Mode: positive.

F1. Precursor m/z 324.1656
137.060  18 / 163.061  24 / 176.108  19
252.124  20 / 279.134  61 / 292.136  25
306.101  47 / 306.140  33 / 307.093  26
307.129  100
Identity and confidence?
Ion formula probably C13H26NO8+. The call may need more than this one scan. Observed at 1.7 min.

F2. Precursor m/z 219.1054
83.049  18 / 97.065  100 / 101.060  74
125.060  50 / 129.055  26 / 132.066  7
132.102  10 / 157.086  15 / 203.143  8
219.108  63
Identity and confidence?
Ranked ion formulas (unconfirmed): C10H19O3S+ 0.50. Assuming C10H19O3S+: assigned ions: 157.086 C8H13O3+, 129.055 C6H9O3+, 125.060 C7H9O2+, 101.060 C5H9O2+, 97.065 C6H9O+, 83.049 C5H7O+. Observed at 1.4 min.

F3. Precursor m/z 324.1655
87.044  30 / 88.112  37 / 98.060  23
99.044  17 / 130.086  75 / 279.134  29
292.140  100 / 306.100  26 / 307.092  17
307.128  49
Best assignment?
C13H26NO8+; most likely C13H25NO8 as [M+H]+. No structure assigned. Class: Organooxygen compounds. This scan alone may not settle the call. Estimated probability 0.92. Observed at 1.2 min.
Fragment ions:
- m/z 87.044 C4H7O2+
- m/z 88.112 C5H14N+
- m/z 98.060 C5H8NO+
- m/z 99.044 C5H7O2+
- m/z 130.086 C6H12NO2+
- m/z 292.140 C12H22NO7+ (loss of CH4O)

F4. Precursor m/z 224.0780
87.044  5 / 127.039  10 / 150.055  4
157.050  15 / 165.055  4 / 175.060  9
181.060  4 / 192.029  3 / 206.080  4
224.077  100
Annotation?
Small ions: 157.050 C7H9O4+, 87.044 C4H7O2+. Observed at 1.7 min.

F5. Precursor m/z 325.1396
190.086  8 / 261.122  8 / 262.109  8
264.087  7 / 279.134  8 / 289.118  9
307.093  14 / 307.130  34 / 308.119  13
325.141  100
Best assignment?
C15H21N2O6+; most likely C15H20N2O6 as [M+H]+. No structure assigned. Estimated probability 0.74. Observed at 1.7 min.
Fragment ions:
- m/z 190.086 C11H12NO2+
- m/z 262.109 C14H16NO4+ (loss of CH5NO2)
- m/z 264.087 C13H14NO5+ (loss of C2H7NO)
- m/z 279.134 C14H19N2O4+ (loss of CH2O2)
- m/z 289.118 C15H17N2O4+ (loss of 2 H2O)
- m/z 307.130 C15H19N2O5+ (loss of H2O)
- m/z 325.141 C15H21N2O6+ precursor

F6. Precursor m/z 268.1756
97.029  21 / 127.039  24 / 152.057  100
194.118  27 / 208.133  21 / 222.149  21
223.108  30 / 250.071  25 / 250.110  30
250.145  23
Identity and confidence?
Ion formula probably C11H26NO6+. The call may need more than this one scan. Observed at 1.5 min.

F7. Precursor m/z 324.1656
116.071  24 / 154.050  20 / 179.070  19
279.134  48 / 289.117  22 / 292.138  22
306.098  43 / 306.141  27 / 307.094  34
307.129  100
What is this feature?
Small ions: 116.071 C5H10NO2+. Observed at 1.5 min.

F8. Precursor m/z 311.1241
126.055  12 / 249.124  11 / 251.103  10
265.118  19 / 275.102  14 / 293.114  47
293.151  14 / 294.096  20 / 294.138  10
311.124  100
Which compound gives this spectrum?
C14H19N2O6+; most likely C14H18N2O6 as [M+H]+. No structure assigned. Estimated probability 0.85. Observed at 1.6 min.
Fragment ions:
- m/z 126.055 C6H8NO2+
- m/z 249.124 C13H17N2O3+ (loss of CH2O3)
- m/z 251.103 C12H15N2O4+ (loss of C2H4O2)
- m/z 265.118 C13H17N2O4+ (loss of CH2O2)
- m/z 275.102 C14H15N2O4+ (loss of 2 H2O)
- m/z 293.114 C14H17N2O5+ (loss of H2O)
- m/z 311.124 C14H19N2O6+ precursor

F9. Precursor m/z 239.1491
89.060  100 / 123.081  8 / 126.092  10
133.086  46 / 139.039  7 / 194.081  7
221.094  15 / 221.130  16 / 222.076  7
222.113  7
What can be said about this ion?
Small ions: 133.086 C6H13O3+, 126.092 C7H12NO+, 89.060 C4H9O2+. Commonly read as 133.086 (polyethylene glycol unit), 89.060 (polyethylene glycol unit), though other structures fit. Observed at 1.7 min.

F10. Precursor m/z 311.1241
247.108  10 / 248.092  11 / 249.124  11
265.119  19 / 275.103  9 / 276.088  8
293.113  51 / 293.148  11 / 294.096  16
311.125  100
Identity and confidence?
C14H19N2O6+; most likely C14H18N2O6 as [M+H]+. No structure assigned. Estimated probability 0.86. Observed at 1.5 min.
Fragment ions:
- m/z 247.108 C13H15N2O3+ (loss of CH2O2 + H2O)
- m/z 248.092 C13H14NO4+ (loss of CH5NO2)
- m/z 249.124 C13H17N2O3+ (loss of CH2O3)
- m/z 265.119 C13H17N2O4+ (loss of CH2O2)
- m/z 275.103 C14H15N2O4+ (loss of 2 H2O)
- m/z 293.113 C14H17N2O5+ (loss of H2O)
- m/z 311.125 C14H19N2O6+ precursor

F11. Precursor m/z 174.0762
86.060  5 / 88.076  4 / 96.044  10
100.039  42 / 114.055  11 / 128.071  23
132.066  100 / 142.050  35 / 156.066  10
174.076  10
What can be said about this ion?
C7H12NO4+; most likely C7H11NO4 as [M+H]+. No structure assigned. Estimated probability 0.90. Observed at 1.6 min.
Fragment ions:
- m/z 86.060 C4H8NO+ (loss of C3H4O3)
- m/z 88.076 C4H10NO+ (loss of C3H2O3)
- m/z 96.044 C5H6NO+ (loss of C2H6O3)
- m/z 100.039 C4H6NO2+ (loss of C3H6O2)
- m/z 114.055 C5H8NO2+ (loss of C2H4O2)
- m/z 128.071 C6H10NO2+ (loss of CH2O2)
- m/z 132.066 C5H10NO3+ (loss of C2H2O)
- m/z 142.050 C6H8NO3+ (loss of CH4O)
- m/z 156.066 C7H10NO3+ (loss of H2O)
- m/z 174.076 C7H12NO4+ precursor

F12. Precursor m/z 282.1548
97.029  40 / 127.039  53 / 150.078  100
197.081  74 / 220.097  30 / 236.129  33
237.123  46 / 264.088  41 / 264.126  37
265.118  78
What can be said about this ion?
Ion formula probably C11H24NO7+. This scan alone may not settle the call. Observed at 1.4 min.

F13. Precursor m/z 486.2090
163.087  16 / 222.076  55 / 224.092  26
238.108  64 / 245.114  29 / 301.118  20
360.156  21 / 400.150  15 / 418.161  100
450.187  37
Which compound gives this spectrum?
Precursor loses 2 H2O to 450.187. Observed at 1.3 min.

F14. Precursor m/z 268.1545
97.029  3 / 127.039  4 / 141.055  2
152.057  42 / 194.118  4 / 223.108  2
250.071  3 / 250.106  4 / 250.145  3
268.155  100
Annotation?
The ion is C14H22NO4+. This scan alone may not settle the call. Observed at 1.7 min.

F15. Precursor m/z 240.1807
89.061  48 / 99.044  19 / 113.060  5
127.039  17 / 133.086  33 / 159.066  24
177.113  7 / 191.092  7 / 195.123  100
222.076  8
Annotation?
C10H26NO5+; most likely C10H22O5 as [M+NH4]+. No structure assigned. Observed at 1.7 min.

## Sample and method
Source given for the study: Ocean Environmental Samples
Mass spectrometer: Q Exactive
Method: Q Exactive
Data set: 220420 EcoHABMBARI0421 EnvMetabOrbi
